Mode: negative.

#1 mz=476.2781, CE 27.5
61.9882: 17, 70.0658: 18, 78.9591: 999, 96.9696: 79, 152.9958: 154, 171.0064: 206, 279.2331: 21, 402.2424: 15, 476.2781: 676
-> [M-H]- of C23H44NO7P; probably GP-NAE 18:2, CCCCCC=CCC=CCCCCCCCC(=O)NCCOP(=O)(O)OCC(O)CO or a near isomer. Class: Glycerophospholipids. Confidence 0.78.
Chance of each structure for C23H44NO7P [M-H]-: GP-NAE 18:2, CCCCCC=CCC=CCCCCCCCC(=O)NCCOP(=O)(O)OCC(O)CO, p=78%; none of these, p=22%
Peaks: 78.9591 O3P-; 96.9696 H2O4P-; 152.9958 C3H6O5P-; 171.0064 C3H8O6P-; 476.2781 C23H43NO7P- (precursor)

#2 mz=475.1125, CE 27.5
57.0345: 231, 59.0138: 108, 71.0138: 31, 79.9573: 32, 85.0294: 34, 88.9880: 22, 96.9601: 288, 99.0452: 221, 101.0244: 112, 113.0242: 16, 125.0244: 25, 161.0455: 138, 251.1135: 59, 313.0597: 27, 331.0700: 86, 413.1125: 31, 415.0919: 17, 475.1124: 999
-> Small ions: 125.0244 C6H5O3-, 113.0242 C5H5O3-, 101.0244 C4H5O3-, 99.0452 C5H7O2-, 85.0294 C4H5O2-, 71.0138 C3H3O2-, 59.0138 C2H3O2-, 57.0345 C3H5O-.

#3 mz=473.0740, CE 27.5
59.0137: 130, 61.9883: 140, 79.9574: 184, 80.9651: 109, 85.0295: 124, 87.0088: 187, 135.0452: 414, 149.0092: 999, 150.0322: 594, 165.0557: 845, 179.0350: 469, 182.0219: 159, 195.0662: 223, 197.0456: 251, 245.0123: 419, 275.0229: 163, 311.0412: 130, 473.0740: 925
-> Best ion formula, uncertain: C22H17O12-. Class: Carboxylic acids and derivatives. Confidence 0.89.
Peaks: 59.0137 C2H3O2-; 85.0295 C4H5O2-; 87.0088 C3H3O3-; 135.0452 C8H7O2-; 149.0092 C4H5O6-; 150.0322 C8H6O3-•; 165.0557 C9H9O3-; 179.0350 C9H7O4-; 182.0219 C8H6O5-•; 195.0662 C10H11O4-; 197.0456 C9H9O5-; 311.0412 C13H11O9-; 473.0740 C22H17O12- (precursor)

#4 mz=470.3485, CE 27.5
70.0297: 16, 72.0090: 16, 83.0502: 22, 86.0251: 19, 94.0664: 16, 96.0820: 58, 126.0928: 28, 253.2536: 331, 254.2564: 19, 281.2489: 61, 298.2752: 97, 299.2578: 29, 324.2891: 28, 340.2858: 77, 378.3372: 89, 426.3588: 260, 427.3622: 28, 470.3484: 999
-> Best ion formula, uncertain: C26H48NO6-. Confidence 0.68.
Peaks: 70.0297 C3H4NO-; 72.0090 C2H2NO2-; 83.0502 C5H7O-; 86.0251 C3H4NO2-; 94.0664 C6H8N-; 96.0820 C6H10N-; 126.0928 C7H12NO-; 253.2536 C17H33O-; 281.2489 C18H33O2-; 298.2752 C18H36NO2-; 340.2858 C20H38NO3-; 426.3588 C25H48NO4- loss of CO2; 470.3484 C26H48NO6- (precursor)

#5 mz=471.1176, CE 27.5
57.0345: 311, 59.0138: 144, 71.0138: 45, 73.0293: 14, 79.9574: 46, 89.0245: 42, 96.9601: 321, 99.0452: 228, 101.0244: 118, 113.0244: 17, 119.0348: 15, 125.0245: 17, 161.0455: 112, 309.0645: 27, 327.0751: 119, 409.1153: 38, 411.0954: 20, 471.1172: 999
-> Best ion formula, uncertain: C17H27O13S-. Confidence 0.59.
Peaks: 57.0345 C3H5O-; 59.0138 C2H3O2-; 71.0138 C3H3O2-; 73.0293 C3H5O2-; 89.0245 C3H5O3-; 96.9601 HO4S-; 99.0452 C5H7O2-; 101.0244 C4H5O3-; 113.0244 C5H5O3-; 119.0348 C4H7O4-; 125.0245 C6H5O3-; 161.0455 C6H9O5-; 471.1172 C17H27O13S- (precursor)

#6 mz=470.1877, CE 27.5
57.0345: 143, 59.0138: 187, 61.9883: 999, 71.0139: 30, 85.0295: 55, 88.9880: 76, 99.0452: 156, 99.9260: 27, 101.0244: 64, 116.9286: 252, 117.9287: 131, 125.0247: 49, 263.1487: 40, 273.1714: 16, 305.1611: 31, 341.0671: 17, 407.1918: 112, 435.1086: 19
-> Small ions: 101.0244 C4H5O3-, 99.0452 C5H7O2-, 85.0295 C4H5O2-, 59.0138 C2H3O2-, 57.0345 C3H5O-.

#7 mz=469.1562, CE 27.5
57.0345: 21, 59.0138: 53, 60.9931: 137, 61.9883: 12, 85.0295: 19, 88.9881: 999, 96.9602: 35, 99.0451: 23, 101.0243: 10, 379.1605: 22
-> Small ions: 59.0138 C2H3O2-. Tentative formulas, best first: C23H25N4O5S- 0.13.

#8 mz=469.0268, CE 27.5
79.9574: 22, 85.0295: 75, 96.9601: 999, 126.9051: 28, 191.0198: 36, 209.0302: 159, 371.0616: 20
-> Small ions: 85.0295 C4H5O2-. Tentative formulas, best first: C19H17O10S2- 0.25.

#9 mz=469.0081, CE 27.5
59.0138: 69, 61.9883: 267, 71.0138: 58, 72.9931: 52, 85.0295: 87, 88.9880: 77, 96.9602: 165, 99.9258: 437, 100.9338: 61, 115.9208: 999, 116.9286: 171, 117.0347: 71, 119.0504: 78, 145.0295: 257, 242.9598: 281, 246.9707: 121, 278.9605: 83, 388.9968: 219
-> Small ions: 85.0295 C4H5O2-, 72.9931 C2HO3-, 71.0138 C3H3O2-, 59.0138 C2H3O2-.

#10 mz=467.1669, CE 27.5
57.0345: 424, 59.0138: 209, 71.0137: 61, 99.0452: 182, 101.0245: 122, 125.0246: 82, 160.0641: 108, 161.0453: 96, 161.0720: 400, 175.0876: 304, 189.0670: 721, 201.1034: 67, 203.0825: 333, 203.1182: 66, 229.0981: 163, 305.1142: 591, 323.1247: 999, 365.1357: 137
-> Best ion formula, uncertain: C21H27N2O10-. Confidence 0.63.
Peaks: 57.0345 C3H5O-; 59.0138 C2H3O2-; 71.0137 C3H3O2-; 99.0452 C5H7O2-; 101.0245 C4H5O3-; 125.0246 C6H5O3-; 160.0641 C9H8N2O-•; 161.0453 C6H9O5-; 161.0720 C9H9N2O-; 175.0876 C10H11N2O-; 189.0670 C10H9N2O2-; 201.1034 C12H13N2O-; 203.0825 C11H11N2O2-; 229.0981 C13H13N2O2-; 305.1142 C15H17N2O5-; 323.1247 C15H19N2O6-; 365.1357 C17H21N2O7-

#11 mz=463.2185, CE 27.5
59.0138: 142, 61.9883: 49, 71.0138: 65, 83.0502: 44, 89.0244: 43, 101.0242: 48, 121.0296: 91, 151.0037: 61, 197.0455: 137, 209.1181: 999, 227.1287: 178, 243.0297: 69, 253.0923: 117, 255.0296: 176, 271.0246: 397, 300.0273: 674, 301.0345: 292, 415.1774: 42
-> Ion C21H35O11-, likely [M-H]- of C21H36O11; structure open.

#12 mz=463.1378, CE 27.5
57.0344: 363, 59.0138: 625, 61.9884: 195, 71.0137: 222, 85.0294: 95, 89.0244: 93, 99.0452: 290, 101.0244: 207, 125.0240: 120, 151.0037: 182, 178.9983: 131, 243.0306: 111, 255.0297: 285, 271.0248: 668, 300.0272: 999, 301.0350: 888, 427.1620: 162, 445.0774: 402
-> Mass differences fit HCl to 427.1620. Small ions: 101.0244 C4H5O3-, 99.0452 C5H7O2-, 89.0244 C3H5O3-, 85.0294 C4H5O2-, 71.0137 C3H3O2-, 59.0138 C2H3O2-, 57.0344 C3H5O-.

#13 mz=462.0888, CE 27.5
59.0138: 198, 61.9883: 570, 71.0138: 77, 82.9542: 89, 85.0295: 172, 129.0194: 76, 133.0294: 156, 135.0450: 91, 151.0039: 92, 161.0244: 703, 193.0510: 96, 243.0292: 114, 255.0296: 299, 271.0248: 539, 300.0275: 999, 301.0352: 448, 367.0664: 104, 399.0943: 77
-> Small ions: 129.0194 C5H5O4-, 85.0295 C4H5O2-, 71.0138 C3H3O2-, 59.0138 C2H3O2-.

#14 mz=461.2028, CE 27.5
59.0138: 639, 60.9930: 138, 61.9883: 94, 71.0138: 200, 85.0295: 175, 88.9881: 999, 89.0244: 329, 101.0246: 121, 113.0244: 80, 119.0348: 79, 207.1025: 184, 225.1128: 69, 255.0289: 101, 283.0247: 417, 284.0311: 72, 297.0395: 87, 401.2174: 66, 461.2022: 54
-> Ion C21H33O11-, likely [M-H]- of C21H34O11; structure open. Confidence 0.75.
Peaks: 59.0138 C2H3O2-; 60.9930 CHO3-; 71.0138 C3H3O2-; 85.0295 C4H5O2-; 88.9881 C2HO4-; 89.0244 C3H5O3-; 101.0246 C4H5O3-; 113.0244 C5H5O3-; 119.0348 C4H7O4-; 207.1025 C12H15O3-; 225.1128 C12H17O4-; 461.2022 C21H33O11- (precursor)

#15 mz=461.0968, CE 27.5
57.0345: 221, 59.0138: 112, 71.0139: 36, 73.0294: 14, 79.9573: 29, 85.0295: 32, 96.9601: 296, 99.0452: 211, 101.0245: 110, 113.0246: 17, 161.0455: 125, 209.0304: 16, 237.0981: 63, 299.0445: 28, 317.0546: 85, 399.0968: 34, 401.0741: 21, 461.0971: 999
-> Best ion formula, uncertain: C15H25O14S-. Confidence 0.58.
Chance of each structure for C15H26O14S [M-H]-: C=CCOC1OC(CO)C(OC2OC(CO)C(O)C(OS(=O)(=O)O)C2O)C(O)C1O, p=21%; COC1OC(COS(=O)(=O)O)C(OC2OC(C(=O)O)C(OC)C(O)C2O)C(O)C1C, p=10%; CCCOC1OC(C)C(OS(=O)(=O)O)C(O)C1OC1OC(C(=O)O)C(O)C(O)C1O, p=6%; none of these, p=63%
Peaks: 57.0345 C3H5O-; 59.0138 C2H3O2-; 71.0139 C3H3O2-; 73.0294 C3H5O2-; 85.0295 C4H5O2-; 96.9601 HO4S-; 99.0452 C5H7O2-; 101.0245 C4H5O3-; 113.0246 C5H5O3-; 161.0455 C6H9O5-; 209.0304 C6H9O8-; 237.0981 C9H17O7-; 299.0445 C9H15O9S-; 317.0546 C9H17O10S-; 399.0968 C14H23O11S- loss of CH2O3; 461.0971 C15H25O14S- (precursor)

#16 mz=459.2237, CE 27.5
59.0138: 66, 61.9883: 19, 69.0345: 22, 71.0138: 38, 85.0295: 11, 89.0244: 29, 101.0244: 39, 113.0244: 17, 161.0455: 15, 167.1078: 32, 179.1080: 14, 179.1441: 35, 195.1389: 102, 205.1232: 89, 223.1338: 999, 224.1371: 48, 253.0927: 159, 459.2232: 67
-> Ion C22H35O10-, likely [M-H]- of C22H36O10; structure open. Confidence 0.86.
Peaks: 59.0138 C2H3O2-; 195.1389 C12H19O2-; 205.1232 C13H17O2-; 223.1338 C13H19O3-; 253.0927 C9H17O8-; 459.2232 C22H35O10- (precursor)

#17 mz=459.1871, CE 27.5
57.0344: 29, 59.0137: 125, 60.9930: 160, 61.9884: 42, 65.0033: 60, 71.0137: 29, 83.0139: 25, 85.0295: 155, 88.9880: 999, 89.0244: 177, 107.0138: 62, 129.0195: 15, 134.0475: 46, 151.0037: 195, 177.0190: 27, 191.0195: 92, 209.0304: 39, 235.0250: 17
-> Best ion formula, uncertain: C21H31O11-. Confidence 0.83.
Peaks: 59.0137 C2H3O2-; 60.9930 CHO3-; 65.0033 C4HO-; 85.0295 C4H5O2-; 88.9880 C2HO4-; 89.0244 C3H5O3-; 191.0195 C6H7O7-

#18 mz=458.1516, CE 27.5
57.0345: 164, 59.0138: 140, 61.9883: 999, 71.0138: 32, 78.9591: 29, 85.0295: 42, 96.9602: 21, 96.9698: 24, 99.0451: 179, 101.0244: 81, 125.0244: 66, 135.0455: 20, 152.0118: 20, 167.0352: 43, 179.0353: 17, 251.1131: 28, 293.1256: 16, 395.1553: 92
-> Best ion formula, uncertain: C16H28NO14-. Confidence 0.83.
Peaks: 57.0345 C3H5O-; 59.0138 C2H3O2-; 85.0295 C4H5O2-; 99.0451 C5H7O2-; 101.0244 C4H5O3-; 125.0244 C6H5O3-; 167.0352 C8H7O4-

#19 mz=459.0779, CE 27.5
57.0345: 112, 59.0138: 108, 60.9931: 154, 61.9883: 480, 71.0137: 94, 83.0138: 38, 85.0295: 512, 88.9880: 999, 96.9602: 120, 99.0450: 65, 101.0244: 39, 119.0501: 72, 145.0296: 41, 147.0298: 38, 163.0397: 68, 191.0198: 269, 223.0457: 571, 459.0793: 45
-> Small ions: 119.0501 C8H7O-, 99.0450 C5H7O2-, 85.0295 C4H5O2-, 71.0137 C3H3O2-, 59.0138 C2H3O2-, 57.0345 C3H5O-.

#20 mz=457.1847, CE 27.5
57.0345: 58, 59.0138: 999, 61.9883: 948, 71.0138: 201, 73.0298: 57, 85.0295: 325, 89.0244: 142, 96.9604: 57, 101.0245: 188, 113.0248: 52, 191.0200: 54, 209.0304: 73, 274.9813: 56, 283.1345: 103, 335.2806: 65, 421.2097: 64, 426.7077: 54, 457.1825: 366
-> Small ions: 113.0248 C5H5O3-, 101.0245 C4H5O3-, 89.0244 C3H5O3-, 85.0295 C4H5O2-, 73.0298 C3H5O2-, 71.0138 C3H3O2-, 59.0138 C2H3O2-, 57.0345 C3H5O-.

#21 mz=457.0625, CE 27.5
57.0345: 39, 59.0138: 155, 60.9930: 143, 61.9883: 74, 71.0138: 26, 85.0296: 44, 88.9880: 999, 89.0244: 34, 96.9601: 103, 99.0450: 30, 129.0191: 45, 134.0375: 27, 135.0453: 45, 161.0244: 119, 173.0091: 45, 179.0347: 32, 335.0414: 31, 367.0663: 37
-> Best ion formula, uncertain: C18H17O14-. Confidence 0.51.
Peaks: 59.0138 C2H3O2-; 60.9930 CHO3-; 85.0296 C4H5O2-; 88.9880 C2HO4-; 129.0191 C5H5O4-; 135.0453 C8H7O2-; 161.0244 C9H5O3-; 173.0091 C6H5O6-

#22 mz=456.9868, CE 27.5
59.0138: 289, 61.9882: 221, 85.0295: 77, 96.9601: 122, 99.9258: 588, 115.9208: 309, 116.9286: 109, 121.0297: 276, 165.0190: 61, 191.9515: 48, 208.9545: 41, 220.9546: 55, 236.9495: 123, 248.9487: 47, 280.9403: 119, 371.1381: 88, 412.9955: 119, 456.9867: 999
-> Small ions: 85.0295 C4H5O2-, 59.0138 C2H3O2-.

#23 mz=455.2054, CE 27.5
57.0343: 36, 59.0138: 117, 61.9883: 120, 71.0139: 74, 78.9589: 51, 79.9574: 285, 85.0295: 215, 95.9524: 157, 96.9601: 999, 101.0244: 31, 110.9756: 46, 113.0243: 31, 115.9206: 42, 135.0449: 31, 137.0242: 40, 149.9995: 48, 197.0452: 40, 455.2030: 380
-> Small ions: 85.0295 C4H5O2-, 71.0139 C3H3O2-, 59.0138 C2H3O2-.

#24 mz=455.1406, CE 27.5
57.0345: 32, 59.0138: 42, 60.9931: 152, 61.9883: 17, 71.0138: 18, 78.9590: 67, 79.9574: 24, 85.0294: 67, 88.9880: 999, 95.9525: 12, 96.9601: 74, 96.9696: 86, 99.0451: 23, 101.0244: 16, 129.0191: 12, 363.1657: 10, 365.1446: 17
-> Small ions: 85.0294 C4H5O2-. Tentative formulas, best first: C20H28N2O6PS- 0.36.

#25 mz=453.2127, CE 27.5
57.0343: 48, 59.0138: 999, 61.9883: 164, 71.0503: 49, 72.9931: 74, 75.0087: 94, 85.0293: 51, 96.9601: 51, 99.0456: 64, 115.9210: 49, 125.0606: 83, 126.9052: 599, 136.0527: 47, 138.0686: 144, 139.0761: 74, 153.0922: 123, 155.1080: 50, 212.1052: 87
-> Best ion formula, uncertain: C23H33O9-. Confidence 0.68.
Peaks: 57.0343 C3H5O-; 59.0138 C2H3O2-; 71.0503 C4H7O-; 72.9931 C2HO3-; 75.0087 C2H3O3-; 85.0293 C4H5O2-; 99.0456 C5H7O2-; 125.0606 C7H9O2-; 138.0686 C8H10O2-•; 139.0761 C8H11O2-; 153.0922 C9H13O2-; 155.1080 C9H15O2-

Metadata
Source given for the study: Begonia cucullata
MS platform: Q Exactive
Study: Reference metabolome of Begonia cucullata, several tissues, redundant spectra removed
